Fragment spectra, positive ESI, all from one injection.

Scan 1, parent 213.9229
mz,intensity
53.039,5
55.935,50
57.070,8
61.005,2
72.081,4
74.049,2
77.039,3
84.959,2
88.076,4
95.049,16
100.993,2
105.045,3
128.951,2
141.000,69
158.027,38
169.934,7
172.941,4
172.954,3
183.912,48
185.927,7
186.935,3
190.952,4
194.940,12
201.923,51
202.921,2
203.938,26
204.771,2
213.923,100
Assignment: Reads as inorganic or metal-containing ion. (p = 0.80). RT = 57 s

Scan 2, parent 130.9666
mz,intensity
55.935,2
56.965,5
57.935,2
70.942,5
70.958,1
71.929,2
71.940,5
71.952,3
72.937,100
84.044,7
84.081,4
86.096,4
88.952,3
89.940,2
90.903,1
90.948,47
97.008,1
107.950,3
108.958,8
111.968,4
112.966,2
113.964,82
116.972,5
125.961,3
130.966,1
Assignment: Reads as inorganic or metal-containing ion. (p = 0.80). RT = 51 s

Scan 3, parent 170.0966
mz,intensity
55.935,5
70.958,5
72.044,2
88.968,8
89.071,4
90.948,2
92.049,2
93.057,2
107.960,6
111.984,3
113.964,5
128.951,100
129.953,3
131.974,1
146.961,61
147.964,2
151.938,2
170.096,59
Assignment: Ion formula probably C12H12N+. Much of the strong signal is not assigned to this ion. RT = 50 s

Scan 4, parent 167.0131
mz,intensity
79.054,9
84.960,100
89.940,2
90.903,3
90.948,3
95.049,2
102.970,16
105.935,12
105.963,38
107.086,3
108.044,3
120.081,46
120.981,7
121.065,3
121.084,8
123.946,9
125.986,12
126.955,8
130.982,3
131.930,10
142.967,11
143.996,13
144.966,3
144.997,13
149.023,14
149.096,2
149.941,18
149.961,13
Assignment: Reads as inorganic or metal-containing ion. (p = 0.80). RT = 55 s

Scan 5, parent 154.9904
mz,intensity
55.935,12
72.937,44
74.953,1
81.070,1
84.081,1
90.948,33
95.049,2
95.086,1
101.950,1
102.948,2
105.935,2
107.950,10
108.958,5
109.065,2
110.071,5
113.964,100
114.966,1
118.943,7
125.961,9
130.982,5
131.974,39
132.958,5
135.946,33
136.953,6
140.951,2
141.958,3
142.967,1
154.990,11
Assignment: Reads as inorganic or metal-containing ion. (p = 0.80). RT = 57 s

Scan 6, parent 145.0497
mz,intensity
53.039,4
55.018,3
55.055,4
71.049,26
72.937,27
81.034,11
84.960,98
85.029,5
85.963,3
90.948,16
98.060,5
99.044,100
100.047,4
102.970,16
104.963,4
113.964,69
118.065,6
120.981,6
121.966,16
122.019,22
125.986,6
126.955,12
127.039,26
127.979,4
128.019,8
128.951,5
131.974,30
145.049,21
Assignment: Ion formula probably C6H9O4+. Much of the strong signal is not assigned to this ion. RT = 50 s

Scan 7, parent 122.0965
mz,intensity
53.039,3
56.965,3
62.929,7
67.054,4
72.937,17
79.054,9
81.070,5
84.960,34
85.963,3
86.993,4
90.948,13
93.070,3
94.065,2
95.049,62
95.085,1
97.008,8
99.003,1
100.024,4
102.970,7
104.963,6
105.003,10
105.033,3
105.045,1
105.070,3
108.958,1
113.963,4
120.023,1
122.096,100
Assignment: Ion formula probably C8H12N+. Another ion of the same compound would help confirm this. RT = 53 s

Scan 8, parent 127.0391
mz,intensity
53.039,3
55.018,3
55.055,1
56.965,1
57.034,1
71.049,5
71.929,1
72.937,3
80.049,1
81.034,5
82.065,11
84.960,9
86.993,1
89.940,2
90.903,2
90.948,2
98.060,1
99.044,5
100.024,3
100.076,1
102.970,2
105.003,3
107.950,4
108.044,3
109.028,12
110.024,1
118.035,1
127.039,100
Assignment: Ion formula probably C6H7O3+. RT = 56 s

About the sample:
Instrument: Q Exactive
Sample metadata: run type: blank; method: LC-MS/MS, Q Exactive, DDA
Project: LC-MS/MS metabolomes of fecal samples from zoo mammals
